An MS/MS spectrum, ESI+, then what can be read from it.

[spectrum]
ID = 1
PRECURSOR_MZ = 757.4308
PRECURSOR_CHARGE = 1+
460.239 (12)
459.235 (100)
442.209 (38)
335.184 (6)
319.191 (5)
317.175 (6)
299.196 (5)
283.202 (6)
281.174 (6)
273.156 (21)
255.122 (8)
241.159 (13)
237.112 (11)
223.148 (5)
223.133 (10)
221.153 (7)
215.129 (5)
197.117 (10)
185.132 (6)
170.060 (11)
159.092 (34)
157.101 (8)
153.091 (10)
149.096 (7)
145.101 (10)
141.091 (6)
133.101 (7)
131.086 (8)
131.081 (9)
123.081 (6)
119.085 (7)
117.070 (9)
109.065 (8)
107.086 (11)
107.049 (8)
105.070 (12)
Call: Fragments with one fitting formula: 159.092 C10H11N2+, 145.101 C11H13+, 117.070 C9H9+, 107.086 C8H11+, 105.070 C8H9+. It comes off at 5.1 min.

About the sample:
Source: Streptomyces sp.
MS platform: Q Exactive
Run details: medium: ISP-2 agar; method: C18 reversed phase, positive mode DDA, Q Exactive; time: 14 days; extract: methanol; material: culture extract
Project: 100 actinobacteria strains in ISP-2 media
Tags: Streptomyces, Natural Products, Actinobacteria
